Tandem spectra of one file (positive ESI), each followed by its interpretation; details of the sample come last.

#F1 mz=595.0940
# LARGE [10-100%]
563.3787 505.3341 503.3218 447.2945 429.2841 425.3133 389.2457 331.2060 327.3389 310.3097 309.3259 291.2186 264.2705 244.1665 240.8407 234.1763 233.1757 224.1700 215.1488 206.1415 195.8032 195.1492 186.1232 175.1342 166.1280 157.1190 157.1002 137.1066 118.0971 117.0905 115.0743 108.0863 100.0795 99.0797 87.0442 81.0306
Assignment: Low-mass fragments fit 157.1002 C12H13+, 137.1066 C8H13N2+, 118.0971 C4H12N3O+, 87.0442 C4H7O2+. tR 9.4 min.

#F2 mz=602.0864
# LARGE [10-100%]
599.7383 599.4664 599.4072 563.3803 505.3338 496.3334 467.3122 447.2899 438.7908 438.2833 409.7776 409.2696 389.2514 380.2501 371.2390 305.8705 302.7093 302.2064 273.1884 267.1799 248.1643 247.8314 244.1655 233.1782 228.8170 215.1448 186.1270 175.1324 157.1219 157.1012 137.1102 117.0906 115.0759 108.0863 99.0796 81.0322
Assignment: Low-mass fragments fit 157.1012 C12H13+, 115.0759 C6H11O2+. tR 9.4 min.

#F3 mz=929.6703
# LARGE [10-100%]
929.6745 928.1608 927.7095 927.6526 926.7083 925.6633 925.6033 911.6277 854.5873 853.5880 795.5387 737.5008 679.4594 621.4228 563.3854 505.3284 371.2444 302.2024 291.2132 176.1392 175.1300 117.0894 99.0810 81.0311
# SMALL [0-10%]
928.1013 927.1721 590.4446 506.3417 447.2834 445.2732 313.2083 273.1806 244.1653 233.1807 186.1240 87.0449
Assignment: Low-mass fragments fit 99.0810 C6H11O+, 87.0449 C4H7O2+. tR 9.5 min.

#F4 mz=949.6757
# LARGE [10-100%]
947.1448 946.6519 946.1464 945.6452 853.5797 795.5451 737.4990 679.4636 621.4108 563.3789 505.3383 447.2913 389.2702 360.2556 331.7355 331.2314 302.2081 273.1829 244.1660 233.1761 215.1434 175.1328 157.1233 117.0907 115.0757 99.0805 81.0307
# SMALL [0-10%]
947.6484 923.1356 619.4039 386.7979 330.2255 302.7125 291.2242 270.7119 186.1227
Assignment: Low-mass fragments fit 115.0757 C6H11O2+, 99.0805 C6H11O+. tR 9.7 min.

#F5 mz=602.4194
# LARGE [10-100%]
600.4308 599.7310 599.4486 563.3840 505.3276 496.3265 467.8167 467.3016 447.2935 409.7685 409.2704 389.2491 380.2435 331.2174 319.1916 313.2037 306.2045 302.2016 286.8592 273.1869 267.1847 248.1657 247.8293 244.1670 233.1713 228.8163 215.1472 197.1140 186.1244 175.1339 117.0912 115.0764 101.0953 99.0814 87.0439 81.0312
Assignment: Low-mass fragments fit 117.0912 C6H13O2+, 87.0439 C4H7O2+. tR 9.4 min.

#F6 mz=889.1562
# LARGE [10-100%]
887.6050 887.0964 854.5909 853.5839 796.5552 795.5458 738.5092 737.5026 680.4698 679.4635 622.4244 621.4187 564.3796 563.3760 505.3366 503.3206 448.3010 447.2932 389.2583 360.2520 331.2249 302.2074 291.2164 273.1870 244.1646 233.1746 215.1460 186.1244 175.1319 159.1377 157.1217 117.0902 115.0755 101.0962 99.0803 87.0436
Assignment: Low-mass fragments fit 115.0755 C6H11O2+, 101.0962 C6H13O+, 87.0436 C4H7O2+. tR 9.4 min.

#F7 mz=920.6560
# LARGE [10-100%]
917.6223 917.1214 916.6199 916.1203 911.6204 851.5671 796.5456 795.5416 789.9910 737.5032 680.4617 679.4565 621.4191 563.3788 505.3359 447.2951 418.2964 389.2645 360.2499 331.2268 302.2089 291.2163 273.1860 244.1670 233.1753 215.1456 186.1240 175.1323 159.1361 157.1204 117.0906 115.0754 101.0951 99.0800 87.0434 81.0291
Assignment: Low-mass fragments fit 115.0754 C6H11O2+, 87.0434 C4H7O2+. tR 9.5 min.

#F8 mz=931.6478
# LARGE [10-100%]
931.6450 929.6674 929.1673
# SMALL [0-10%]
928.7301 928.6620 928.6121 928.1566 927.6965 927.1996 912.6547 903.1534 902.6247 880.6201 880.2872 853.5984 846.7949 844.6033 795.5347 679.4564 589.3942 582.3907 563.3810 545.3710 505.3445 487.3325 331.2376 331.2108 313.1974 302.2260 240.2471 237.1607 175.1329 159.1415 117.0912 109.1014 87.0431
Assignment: Low-mass fragments fit 117.0912 C6H13O2+, 109.1014 C8H13+, 87.0431 C4H7O2+. tR 9.4 min.

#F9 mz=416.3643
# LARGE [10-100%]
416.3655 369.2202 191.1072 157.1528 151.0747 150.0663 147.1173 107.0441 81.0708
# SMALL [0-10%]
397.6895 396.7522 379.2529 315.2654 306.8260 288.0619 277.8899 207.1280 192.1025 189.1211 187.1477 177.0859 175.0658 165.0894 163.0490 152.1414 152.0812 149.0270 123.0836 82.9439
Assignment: Low-mass fragments fit 152.0812 C7H10N3O+, 147.1173 C11H15+. tR 9.4 min.

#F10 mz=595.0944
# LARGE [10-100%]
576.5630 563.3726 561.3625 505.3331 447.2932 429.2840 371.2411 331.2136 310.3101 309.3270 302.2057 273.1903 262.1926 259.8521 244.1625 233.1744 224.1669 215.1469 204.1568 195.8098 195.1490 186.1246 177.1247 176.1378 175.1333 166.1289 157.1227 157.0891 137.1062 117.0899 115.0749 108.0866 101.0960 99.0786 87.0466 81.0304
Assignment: Low-mass fragments fit 157.1227 C9H17O2+, 137.1062 C8H13N2+, 101.0960 C6H13O+. tR 9.4 min.

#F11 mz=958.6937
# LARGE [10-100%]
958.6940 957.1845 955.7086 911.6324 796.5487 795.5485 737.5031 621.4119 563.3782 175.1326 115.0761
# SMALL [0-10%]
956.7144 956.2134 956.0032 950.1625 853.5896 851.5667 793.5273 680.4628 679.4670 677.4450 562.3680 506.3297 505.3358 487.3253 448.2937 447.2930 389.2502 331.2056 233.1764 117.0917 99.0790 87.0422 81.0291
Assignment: Low-mass fragments fit 117.0917 C6H13O2+, 115.0761 C6H11O2+. tR 9.7 min.

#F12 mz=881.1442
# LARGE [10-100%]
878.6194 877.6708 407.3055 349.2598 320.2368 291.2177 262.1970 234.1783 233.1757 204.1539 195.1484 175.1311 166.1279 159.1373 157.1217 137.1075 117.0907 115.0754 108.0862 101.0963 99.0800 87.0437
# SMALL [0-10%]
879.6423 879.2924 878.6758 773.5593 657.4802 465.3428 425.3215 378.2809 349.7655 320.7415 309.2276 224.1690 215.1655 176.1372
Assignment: Low-mass fragments fit 137.1075 C8H13N2+, 115.0754 C6H11O2+, 101.0963 C6H13O+, 87.0437 C4H7O2+. tR 9.3 min.

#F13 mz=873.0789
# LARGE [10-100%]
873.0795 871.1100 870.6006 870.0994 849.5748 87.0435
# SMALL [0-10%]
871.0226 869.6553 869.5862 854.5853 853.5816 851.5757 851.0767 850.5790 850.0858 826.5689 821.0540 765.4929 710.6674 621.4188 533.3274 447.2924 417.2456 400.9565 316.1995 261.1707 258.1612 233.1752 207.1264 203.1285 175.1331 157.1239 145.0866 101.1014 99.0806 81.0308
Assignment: Low-mass fragments fit 145.0866 C7H13O3+, 99.0806 C6H11O+, 87.0435 C4H7O2+. tR 9.4 min.

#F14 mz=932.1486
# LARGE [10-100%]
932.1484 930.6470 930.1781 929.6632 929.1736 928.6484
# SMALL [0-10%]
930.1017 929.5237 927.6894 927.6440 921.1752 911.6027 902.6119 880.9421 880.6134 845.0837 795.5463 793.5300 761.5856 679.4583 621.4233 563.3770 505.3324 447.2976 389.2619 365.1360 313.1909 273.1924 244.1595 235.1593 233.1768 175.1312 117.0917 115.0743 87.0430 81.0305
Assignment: Low-mass fragments fit 117.0917 C6H13O2+, 87.0430 C4H7O2+. tR 9.5 min.

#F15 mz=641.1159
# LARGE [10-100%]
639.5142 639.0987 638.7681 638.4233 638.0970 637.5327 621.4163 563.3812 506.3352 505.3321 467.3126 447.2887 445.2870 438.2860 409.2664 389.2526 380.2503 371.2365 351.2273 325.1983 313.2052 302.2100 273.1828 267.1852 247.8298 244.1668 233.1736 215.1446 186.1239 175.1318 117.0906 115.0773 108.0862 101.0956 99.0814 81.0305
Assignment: Best ion formula, uncertain: C30H25O16+. A better scan would help confirm this. Some main peaks are unassigned, so the spectrum may be mixed. tR 9.7 min.

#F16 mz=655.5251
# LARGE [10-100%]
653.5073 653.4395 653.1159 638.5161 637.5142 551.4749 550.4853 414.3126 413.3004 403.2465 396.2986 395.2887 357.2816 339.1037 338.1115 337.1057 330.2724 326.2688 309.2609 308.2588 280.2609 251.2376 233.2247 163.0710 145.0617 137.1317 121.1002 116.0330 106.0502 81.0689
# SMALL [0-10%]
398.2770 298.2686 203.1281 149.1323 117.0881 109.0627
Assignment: Ion C37H71N2O7+, likely [M+H]+ of C37H70N2O7; structure open. tR 9.4 min.

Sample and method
Sample origin: Homo sapiens
Mass spectrometer: maXis
Preparation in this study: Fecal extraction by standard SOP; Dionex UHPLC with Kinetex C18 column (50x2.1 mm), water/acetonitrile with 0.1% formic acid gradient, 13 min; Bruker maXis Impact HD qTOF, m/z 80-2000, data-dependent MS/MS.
Material: feces
Study: Danone fermentation study
